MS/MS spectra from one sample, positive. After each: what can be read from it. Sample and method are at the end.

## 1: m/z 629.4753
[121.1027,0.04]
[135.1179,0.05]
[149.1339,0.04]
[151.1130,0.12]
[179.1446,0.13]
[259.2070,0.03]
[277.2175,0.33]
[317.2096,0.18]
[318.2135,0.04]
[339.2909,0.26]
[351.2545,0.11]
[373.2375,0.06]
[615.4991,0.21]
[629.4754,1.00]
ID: Fragments with one fitting formula: 149.1339 C11H17+, 135.1179 C10H15+, 121.1027 C9H13+. No formula scored well. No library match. Retention time: 653 s.

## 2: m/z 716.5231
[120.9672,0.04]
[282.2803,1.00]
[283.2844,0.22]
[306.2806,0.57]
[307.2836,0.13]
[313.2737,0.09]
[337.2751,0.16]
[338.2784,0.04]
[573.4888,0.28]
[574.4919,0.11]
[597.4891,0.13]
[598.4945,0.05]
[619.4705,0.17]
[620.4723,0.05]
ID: Ion formula probably C39H75NO8P+. Retention time: 657 s.
Assigned peaks: 282.2803: C18H36NO+ | 306.2806: C20H36NO+ | 337.2751: C21H37O3+ | 573.4888: C37H65O4+ loss of C2H10NO4P | 597.4891: C32H70O7P+ loss of C7H5NO
Candidates for C39H74NO8P [M+H]+, with the chance of each: CCCCCC=CCC=CCCCCCCCC(=O)OCC(O)COP(=O)(O)OCCNC(=O)CCCCCCCCCCCCCCC 35% | LNAPE 16:0/N-18:2, CCCCCC=CCC=CCCCCCCCC(=O)NCCOP(=O)(O)OCC(O)COC(=O)CCCCCCCCCCCCCCC 7% | other 58%

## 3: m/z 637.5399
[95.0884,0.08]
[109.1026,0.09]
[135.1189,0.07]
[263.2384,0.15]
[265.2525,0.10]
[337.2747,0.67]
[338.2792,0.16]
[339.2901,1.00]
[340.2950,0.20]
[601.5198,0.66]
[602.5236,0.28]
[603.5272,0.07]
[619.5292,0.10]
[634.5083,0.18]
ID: Precursor loses 2 H2O to 601.5198. Fragments with one fitting formula: 135.1189 C10H15+, 109.1026 C8H13+. No formula scored well. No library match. Retention time: 660 s.

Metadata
Source given for the study: food metagenome
Mass spectrometer: maXis
Preparation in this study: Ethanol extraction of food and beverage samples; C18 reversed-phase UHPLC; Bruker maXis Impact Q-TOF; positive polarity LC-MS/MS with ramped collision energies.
Material: food and beverage
Extract: ethanol
Method: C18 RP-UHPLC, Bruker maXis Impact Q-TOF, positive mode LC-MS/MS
Project: Global Foodomics dataset 3500
Repository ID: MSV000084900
